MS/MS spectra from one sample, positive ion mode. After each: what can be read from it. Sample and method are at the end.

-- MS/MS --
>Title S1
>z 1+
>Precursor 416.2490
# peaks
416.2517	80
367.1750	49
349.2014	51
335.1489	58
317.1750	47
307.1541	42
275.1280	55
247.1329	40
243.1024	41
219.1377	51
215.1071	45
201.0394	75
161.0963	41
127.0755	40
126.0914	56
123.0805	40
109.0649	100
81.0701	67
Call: [M+H]+ of C18H39O8P; a weak lead is bis(2-butoxyethyl) 2-(3-hydroxybutoxy)ethyl phosphate, CCCCOCCOP(=O)(OCCOCCCC)OCCOCCC(C)O or something close to it. What was isolated is the M+1 isotope of that ion. Retention time: 9.6 min.

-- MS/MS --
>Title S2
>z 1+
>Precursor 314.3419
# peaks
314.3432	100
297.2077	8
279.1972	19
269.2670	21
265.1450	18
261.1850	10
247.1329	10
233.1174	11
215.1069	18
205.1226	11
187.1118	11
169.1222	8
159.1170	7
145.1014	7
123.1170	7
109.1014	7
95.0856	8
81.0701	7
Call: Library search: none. No formula scored well. Small ions: 109.1014 C8H13+, 95.0856 C7H11+, 81.0701 C6H9+. Retention time: 9.5 min.

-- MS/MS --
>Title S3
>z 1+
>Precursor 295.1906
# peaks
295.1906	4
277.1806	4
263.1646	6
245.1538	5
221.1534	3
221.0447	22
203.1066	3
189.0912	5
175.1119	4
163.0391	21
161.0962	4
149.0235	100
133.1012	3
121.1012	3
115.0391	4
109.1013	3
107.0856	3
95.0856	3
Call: Ion formula probably C17H27O4+. Retention time: 9.8 min.
Peak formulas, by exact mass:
m/z 295.1906 C17H27O4+ precursor
m/z 277.1806 C17H25O3+
m/z 263.1646 C16H23O3+
m/z 245.1538 C16H21O2+
m/z 149.0235 C8H5O3+
m/z 115.0391 C5H7O3+

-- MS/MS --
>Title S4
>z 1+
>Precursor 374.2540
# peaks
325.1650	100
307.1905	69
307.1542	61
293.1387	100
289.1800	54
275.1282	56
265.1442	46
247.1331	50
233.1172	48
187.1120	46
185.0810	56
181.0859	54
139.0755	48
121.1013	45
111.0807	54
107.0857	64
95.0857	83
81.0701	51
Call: Ion formula probably C19H36NO6+. Another ion of the same compound would help confirm this. Retention time: 9.4 min.
Peak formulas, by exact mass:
m/z 307.1905 C18H27O4+
m/z 289.1800 C18H25O3+
m/z 187.1120 C13H15O+
m/z 185.0810 C9H13O4+
m/z 181.0859 C10H13O3+
m/z 139.0755 C8H11O2+
m/z 121.1013 C9H13+
m/z 111.0807 C7H11O+
m/z 107.0857 C8H11+
m/z 95.0857 C7H11+
m/z 81.0701 C6H9+

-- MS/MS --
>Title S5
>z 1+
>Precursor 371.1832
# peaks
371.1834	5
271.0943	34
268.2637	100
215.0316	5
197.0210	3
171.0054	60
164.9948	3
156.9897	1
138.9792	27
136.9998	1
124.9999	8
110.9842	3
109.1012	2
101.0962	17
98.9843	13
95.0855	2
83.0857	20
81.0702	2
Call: Likely formula C15H31O8P ([M+H]+, ion C15H32O8P+). Retention time: 9.7 min.
Chance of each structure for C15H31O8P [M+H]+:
CCCCOCCOP(=O)(OCCOCCCC)OCC(=O)OC (in silico), p=0.15
other, p=0.85
Peak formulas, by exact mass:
m/z 371.1834 C15H32O8P+ precursor
m/z 271.0943 C9H20O7P+
m/z 215.0316 C5H12O7P+
m/z 171.0054 C3H8O6P+
m/z 138.9792 C2H4O5P+
m/z 124.9999 C2H6O4P+
m/z 101.0962 C6H13O+
m/z 98.9843 H4O4P+
m/z 83.0857 C6H11+

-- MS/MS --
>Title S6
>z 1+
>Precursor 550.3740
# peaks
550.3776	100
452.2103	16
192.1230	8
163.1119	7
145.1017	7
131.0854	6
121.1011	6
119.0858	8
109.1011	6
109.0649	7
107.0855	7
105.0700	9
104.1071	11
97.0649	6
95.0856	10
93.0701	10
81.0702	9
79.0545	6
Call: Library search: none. No formula scored well. Small ions: 163.1119 C11H15O+, 145.1017 C11H13+, 131.0854 C10H11+, 121.1011 C9H13+, 119.0858 C9H11+, 109.1011 C8H13+, 109.0649 C7H9O+, 107.0855 C8H11+, 105.0700 C8H9+, 104.1071 C5H14NO+, 97.0649 C6H9O+, 95.0856 C7H11+, 93.0701 C7H9+, 81.0702 C6H9+, 79.0545 C6H7+. Commonly read as 104.1071 (choline), though other structures fit. Retention time: 9.9 min.

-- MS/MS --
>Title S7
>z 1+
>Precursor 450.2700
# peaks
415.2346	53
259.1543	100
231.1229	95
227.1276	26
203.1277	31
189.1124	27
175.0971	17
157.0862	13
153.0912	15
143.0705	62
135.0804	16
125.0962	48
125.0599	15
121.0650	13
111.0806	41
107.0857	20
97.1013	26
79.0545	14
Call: Ion formula probably C21H40NO9+. Retention time: 9.6 min.
Peak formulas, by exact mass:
m/z 259.1543 C13H23O5+
m/z 231.1229 C11H19O5+
m/z 227.1276 C12H19O4+
m/z 203.1277 C10H19O4+
m/z 189.1124 C9H17O4+
m/z 175.0971 C8H15O4+
m/z 157.0862 C8H13O3+
m/z 153.0912 C9H13O2+
m/z 143.0705 C7H11O3+
m/z 135.0804 C9H11O+
m/z 125.0962 C8H13O+
m/z 125.0599 C7H9O2+
m/z 121.0650 C8H9O+
m/z 111.0806 C7H11O+
m/z 107.0857 C8H11+
m/z 97.1013 C7H13+
m/z 79.0545 C6H7+

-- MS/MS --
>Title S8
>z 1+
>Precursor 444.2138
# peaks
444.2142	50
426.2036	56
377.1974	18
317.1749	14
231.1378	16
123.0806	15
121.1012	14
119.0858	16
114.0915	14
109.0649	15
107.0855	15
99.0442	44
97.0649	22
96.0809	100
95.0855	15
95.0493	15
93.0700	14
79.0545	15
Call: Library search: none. Tentative formulas, best first: C21H35NO7P+ 0.71; C23H30N3O6+ 0.16. The first would be C21H34NO7P as [M+H]+. Assuming C21H35NO7P+: main product ions: 426.2036 C21H33NO6P+, 317.1749 C19H25O4+, 231.1378 C15H19O2+, 123.0806 C8H11O+, 121.1012 C9H13+, 119.0858 C9H11+, 114.0915 C6H12NO+, 109.0649 C7H9O+, 107.0855 C8H11+, 99.0442 C5H7O2+, 97.0649 C6H9O+, 96.0809 C6H10N+, 95.0855 C7H11+, 95.0493 C6H7O+, 93.0700 C7H9+, 79.0545 C6H7+. Mass differences fit H2O to 426.2036. Retention time: 9.5 min.

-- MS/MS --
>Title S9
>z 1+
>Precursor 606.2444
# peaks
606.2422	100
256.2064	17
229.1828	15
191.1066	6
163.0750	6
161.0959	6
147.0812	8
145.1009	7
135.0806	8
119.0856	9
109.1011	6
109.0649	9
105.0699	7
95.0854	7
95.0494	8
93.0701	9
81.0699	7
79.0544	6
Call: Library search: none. Tentative formulas, best first: C23H46NO13P2+ 0.23. Small ions: 161.0959 C11H13O+, 145.1009 C11H13+, 135.0806 C9H11O+, 119.0856 C9H11+, 109.1011 C8H13+, 109.0649 C7H9O+, 105.0699 C8H9+, 95.0854 C7H11+, 95.0494 C6H7O+, 93.0701 C7H9+, 81.0699 C6H9+, 79.0544 C6H7+. Retention time: 9.6 min.

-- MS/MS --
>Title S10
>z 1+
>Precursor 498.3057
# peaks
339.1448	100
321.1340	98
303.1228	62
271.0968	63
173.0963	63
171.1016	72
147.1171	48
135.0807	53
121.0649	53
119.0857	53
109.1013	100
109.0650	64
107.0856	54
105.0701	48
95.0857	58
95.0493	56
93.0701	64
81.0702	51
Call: Likely formula C26H40O8 ([M+NH4]+, ion C26H44NO8+). A better scan would help confirm this. Retention time: 9.7 min.
Peak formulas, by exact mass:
m/z 339.1448 C17H23O7+
m/z 271.0968 C16H15O4+
m/z 173.0963 C12H13O+
m/z 171.1016 C9H15O3+
m/z 147.1171 C11H15+
m/z 135.0807 C9H11O+
m/z 121.0649 C8H9O+
m/z 119.0857 C9H11+
m/z 109.1013 C8H13+
m/z 109.0650 C7H9O+
m/z 107.0856 C8H11+
m/z 105.0701 C8H9+
m/z 95.0857 C7H11+
m/z 95.0493 C6H7O+
m/z 93.0701 C7H9+
m/z 81.0702 C6H9+

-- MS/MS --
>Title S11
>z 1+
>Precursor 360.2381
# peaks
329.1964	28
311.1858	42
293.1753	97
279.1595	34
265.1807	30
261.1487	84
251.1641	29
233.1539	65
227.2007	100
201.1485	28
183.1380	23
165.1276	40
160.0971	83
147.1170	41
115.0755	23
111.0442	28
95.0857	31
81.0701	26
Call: Ion formula probably C18H34NO6+. A better scan would help confirm this. Retention time: 9.8 min.
Peak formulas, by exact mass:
m/z 329.1964 C17H29O6+
m/z 311.1858 C17H27O5+
m/z 293.1753 C17H25O4+
m/z 279.1595 C16H23O4+
m/z 265.1807 C16H25O3+
m/z 261.1487 C16H21O3+
m/z 251.1641 C15H23O3+
m/z 233.1539 C15H21O2+
m/z 227.2007 C14H27O2+
m/z 201.1485 C11H21O3+
m/z 183.1380 C11H19O2+
m/z 165.1276 C11H17O+
m/z 160.0971 C7H14NO3+
m/z 147.1170 C11H15+
m/z 115.0755 C6H11O2+
m/z 111.0442 C6H7O2+
m/z 95.0857 C7H11+
m/z 81.0701 C6H9+

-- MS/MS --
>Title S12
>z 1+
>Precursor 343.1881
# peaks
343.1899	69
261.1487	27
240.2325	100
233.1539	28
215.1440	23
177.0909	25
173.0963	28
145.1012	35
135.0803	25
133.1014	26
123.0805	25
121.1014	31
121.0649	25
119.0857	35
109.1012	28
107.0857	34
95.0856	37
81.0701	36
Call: Ion formula probably C17H23N6O2+. This spectrum alone may not be enough to confirm it. Retention time: 9.5 min.
Chance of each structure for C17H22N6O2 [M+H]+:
NC(N)=NCCCC1NC(=O)C(Cc2c[nH]c3ccccc23)NC1=O, p=0.30
other, p=0.70
Peak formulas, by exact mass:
m/z 343.1899 C17H23N6O2+ precursor
m/z 177.0909 C11H13O2+
m/z 173.0963 C12H13O+
m/z 145.1012 C11H13+
m/z 135.0803 C9H11O+
m/z 133.1014 C10H13+
m/z 123.0805 C8H11O+
m/z 121.1014 C9H13+
m/z 121.0649 C8H9O+
m/z 119.0857 C9H11+
m/z 109.1012 C8H13+
m/z 107.0857 C8H11+
m/z 95.0856 C7H11+
m/z 81.0701 C6H9+

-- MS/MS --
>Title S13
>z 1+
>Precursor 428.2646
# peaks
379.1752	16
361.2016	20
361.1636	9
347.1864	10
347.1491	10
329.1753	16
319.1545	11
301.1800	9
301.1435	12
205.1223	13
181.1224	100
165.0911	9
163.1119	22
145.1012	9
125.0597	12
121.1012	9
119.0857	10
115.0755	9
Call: Likely formula C22H34O7 ([M+NH4]+, ion C22H38NO7+). Retention time: 9.4 min.
Peak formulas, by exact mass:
m/z 361.2016 C21H29O5+
m/z 347.1864 C20H27O5+
m/z 329.1753 C20H25O4+
m/z 301.1800 C19H25O3+
m/z 205.1223 C13H17O2+
m/z 181.1224 C11H17O2+
m/z 165.0911 C10H13O2+
m/z 163.1119 C11H15O+
m/z 145.1012 C11H13+
m/z 125.0597 C7H9O2+
m/z 121.1012 C9H13+
m/z 119.0857 C9H11+
m/z 115.0755 C6H11O2+

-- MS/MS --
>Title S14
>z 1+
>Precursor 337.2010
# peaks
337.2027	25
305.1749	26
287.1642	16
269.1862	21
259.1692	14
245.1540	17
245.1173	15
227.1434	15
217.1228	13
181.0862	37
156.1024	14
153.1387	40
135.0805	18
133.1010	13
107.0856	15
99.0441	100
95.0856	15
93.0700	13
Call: Ion formula probably C19H29O5+. Retention time: 9.5 min.
Peak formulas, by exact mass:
m/z 337.2027 C19H29O5+ precursor
m/z 305.1749 C18H25O4+
m/z 287.1642 C18H23O3+
m/z 259.1692 C17H23O2+
m/z 245.1540 C16H21O2+
m/z 227.1434 C16H19O+
m/z 217.1228 C14H17O2+
m/z 181.0862 C10H13O3+
m/z 135.0805 C9H11O+
m/z 133.1010 C10H13+
m/z 107.0856 C8H11+
m/z 99.0441 C5H7O2+
m/z 95.0856 C7H11+
m/z 93.0700 C7H9+

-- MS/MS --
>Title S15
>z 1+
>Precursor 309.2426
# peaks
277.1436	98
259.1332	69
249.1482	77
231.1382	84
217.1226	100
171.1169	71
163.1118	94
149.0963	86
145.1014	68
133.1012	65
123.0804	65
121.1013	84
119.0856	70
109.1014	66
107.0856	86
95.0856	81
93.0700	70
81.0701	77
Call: The ion is C19H33O3+. Retention time: 9.7 min.
Peak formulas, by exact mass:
m/z 163.1118 C11H15O+
m/z 149.0963 C10H13O+
m/z 145.1014 C11H13+
m/z 133.1012 C10H13+
m/z 123.0804 C8H11O+
m/z 121.1013 C9H13+
m/z 119.0856 C9H11+
m/z 109.1014 C8H13+
m/z 107.0856 C8H11+
m/z 95.0856 C7H11+
m/z 93.0700 C7H9+
m/z 81.0701 C6H9+

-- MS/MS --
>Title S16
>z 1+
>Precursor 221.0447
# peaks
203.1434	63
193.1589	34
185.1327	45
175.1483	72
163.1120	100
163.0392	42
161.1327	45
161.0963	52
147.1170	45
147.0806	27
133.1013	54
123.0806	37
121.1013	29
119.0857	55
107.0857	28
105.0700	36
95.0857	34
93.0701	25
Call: Likely formula C11H8O5 ([M+H]+, ion C11H9O5+). Some main peaks are unassigned, so the spectrum may be mixed. Retention time: 9.9 min.

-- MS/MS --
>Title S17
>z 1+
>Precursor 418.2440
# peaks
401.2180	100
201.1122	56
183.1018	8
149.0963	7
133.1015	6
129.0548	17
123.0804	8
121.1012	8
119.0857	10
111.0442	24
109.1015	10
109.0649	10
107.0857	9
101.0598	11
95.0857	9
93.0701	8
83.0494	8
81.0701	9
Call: The ion is C20H36NO8+. A better scan would help confirm this. Retention time: 9.8 min.
Peak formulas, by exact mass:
m/z 401.2180 C20H33O8+
m/z 201.1122 C10H17O4+
m/z 183.1018 C10H15O3+
m/z 149.0963 C10H13O+
m/z 133.1015 C10H13+
m/z 129.0548 C6H9O3+
m/z 123.0804 C8H11O+
m/z 121.1012 C9H13+
m/z 119.0857 C9H11+
m/z 111.0442 C6H7O2+
m/z 109.1015 C8H13+
m/z 109.0649 C7H9O+
m/z 107.0857 C8H11+
m/z 101.0598 C5H9O2+
m/z 95.0857 C7H11+
m/z 93.0701 C7H9+
m/z 83.0494 C5H7O+
m/z 81.0701 C6H9+

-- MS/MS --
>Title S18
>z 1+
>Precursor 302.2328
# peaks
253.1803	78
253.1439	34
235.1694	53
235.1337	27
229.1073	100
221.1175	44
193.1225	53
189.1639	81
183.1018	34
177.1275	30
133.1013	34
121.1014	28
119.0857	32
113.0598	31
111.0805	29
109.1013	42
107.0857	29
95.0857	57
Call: Likely formula C16H28O4 ([M+NH4]+, ion C16H32NO4+). Retention time: 9.5 min.
Peak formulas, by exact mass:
m/z 253.1803 C15H25O3+
m/z 235.1694 C15H23O2+
m/z 189.1639 C14H21+
m/z 133.1013 C10H13+
m/z 121.1014 C9H13+
m/z 119.0857 C9H11+
m/z 113.0598 C6H9O2+
m/z 111.0805 C7H11O+
m/z 109.1013 C8H13+
m/z 107.0857 C8H11+
m/z 95.0857 C7H11+

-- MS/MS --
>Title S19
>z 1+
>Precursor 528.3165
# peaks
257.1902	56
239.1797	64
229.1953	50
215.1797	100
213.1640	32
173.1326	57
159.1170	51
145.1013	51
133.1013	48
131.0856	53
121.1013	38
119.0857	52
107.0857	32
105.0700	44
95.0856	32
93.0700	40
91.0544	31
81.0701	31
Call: Ion formula probably C27H46NO9+. Retention time: 9.8 min.
Peak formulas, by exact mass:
m/z 257.1902 C18H25O+
m/z 239.1797 C18H23+
m/z 229.1953 C17H25+
m/z 215.1797 C16H23+
m/z 213.1640 C16H21+
m/z 173.1326 C13H17+
m/z 159.1170 C12H15+
m/z 145.1013 C11H13+
m/z 133.1013 C10H13+
m/z 131.0856 C10H11+
m/z 121.1013 C9H13+
m/z 119.0857 C9H11+
m/z 107.0857 C8H11+
m/z 105.0700 C8H9+
m/z 95.0856 C7H11+
m/z 93.0700 C7H9+
m/z 91.0544 C7H7+
m/z 81.0701 C6H9+

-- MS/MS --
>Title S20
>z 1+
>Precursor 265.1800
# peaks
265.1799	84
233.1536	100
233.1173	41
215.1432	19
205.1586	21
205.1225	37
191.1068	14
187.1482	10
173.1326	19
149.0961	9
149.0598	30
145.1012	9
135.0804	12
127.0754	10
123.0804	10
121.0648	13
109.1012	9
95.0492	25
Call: Likely formula C16H24O3 ([M+H]+, ion C16H25O3+). Retention time: 9.7 min.
Peak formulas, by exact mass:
m/z 265.1799 C16H25O3+ precursor
m/z 233.1536 C15H21O2+
m/z 215.1432 C15H19O+
m/z 205.1586 C14H21O+
m/z 205.1225 C13H17O2+
m/z 191.1068 C12H15O2+
m/z 187.1482 C14H19+
m/z 173.1326 C13H17+
m/z 149.0961 C10H13O+
m/z 149.0598 C9H9O2+
m/z 145.1012 C11H13+
m/z 135.0804 C9H11O+
m/z 127.0754 C7H11O2+
m/z 123.0804 C8H11O+
m/z 121.0648 C8H9O+
m/z 109.1012 C8H13+
m/z 95.0492 C6H7O+

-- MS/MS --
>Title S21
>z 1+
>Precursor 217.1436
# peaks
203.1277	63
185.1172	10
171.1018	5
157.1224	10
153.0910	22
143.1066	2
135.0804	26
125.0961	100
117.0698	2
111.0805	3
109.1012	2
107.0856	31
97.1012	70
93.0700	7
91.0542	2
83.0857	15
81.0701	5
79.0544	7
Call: Likely Dimethyl azelate, COC(=O)CCCCCCCC(=O)OC (C11H20O4, [M+H]+). Likely class: Fatty Acyls. Retention time: 9.4 min.
Chance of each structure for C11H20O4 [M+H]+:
Dimethyl azelate, COC(=O)CCCCCCCC(=O)OC, p=0.71
10-Methoxy-10-oxodecanoic acid, COC(=O)CCCCCCCCC(=O)O, p=0.04
other, p=0.25
Peak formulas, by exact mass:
m/z 203.1277 C10H19O4+
m/z 185.1172 C10H17O3+
m/z 171.1018 C9H15O3+
m/z 157.1224 C9H17O2+ from *CCCCCCCC(=O)OC
m/z 153.0910 C9H13O2+
m/z 135.0804 C9H11O+
m/z 125.0961 C8H13O+
m/z 107.0856 C8H11+
m/z 97.1012 C7H13+
m/z 93.0700 C7H9+
m/z 83.0857 C6H11+
m/z 81.0701 C6H9+
m/z 79.0544 C6H7+

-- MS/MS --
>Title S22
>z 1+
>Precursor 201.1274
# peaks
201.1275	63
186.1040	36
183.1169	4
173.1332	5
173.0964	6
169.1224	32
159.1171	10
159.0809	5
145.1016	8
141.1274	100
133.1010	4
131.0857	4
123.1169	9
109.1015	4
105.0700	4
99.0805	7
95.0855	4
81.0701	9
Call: The ion is C14H17O+. Retention time: 9.5 min.

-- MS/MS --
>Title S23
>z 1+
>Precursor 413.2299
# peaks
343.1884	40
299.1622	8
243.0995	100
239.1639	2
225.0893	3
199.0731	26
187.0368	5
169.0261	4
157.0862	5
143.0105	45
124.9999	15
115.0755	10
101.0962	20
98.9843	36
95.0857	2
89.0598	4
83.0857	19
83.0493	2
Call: Likely formula C18H37O8P ([M+H]+, ion C18H38O8P+). Likely class: Organic phosphoric acids and derivatives. Retention time: 9.5 min.
Chance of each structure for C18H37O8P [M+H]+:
bis(2-butoxyethyl) 2-(4-oxobutoxy)ethyl phosphate, CCCCOCCOP(=O)(OCCOCCCC)OCCOCCCC=O, p=0.07
CCCCOCCOP(=O)(OCCOCCCC)OCCOCCC(C)=O (in silico), p=0.07
other, p=0.86
Peak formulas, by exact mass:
m/z 343.1884 C14H32O7P+
m/z 299.1622 C12H28O6P+
m/z 243.0995 C8H20O6P+
m/z 199.0731 C6H16O5P+
m/z 187.0368 C4H12O6P+
m/z 169.0261 C4H10O5P+
m/z 157.0862 C8H13O3+
m/z 143.0105 C2H8O5P+
m/z 124.9999 C2H6O4P+
m/z 115.0755 C6H11O2+
m/z 101.0962 C6H13O+
m/z 98.9843 H4O4P+
m/z 89.0598 C4H9O2+
m/z 83.0857 C6H11+

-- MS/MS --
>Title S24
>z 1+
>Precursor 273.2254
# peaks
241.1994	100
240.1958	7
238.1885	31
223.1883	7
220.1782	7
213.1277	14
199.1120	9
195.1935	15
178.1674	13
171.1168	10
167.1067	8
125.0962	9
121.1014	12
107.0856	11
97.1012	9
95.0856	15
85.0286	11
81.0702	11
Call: Ion formula probably C15H30NO3+. What was isolated is the M+1 isotope of that ion. Retention time: 9.7 min.

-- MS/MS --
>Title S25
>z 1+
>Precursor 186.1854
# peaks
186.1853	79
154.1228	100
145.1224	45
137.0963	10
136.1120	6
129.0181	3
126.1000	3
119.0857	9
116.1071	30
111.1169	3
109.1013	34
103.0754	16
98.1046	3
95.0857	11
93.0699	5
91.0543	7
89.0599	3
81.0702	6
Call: Ion formula probably C11H24NO+. Retention time: 9.9 min.

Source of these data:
MS platform: Q Exactive
Run type: standard
Material: DOM standard
Study: Moorea2021 Diel PearlJam Recharge
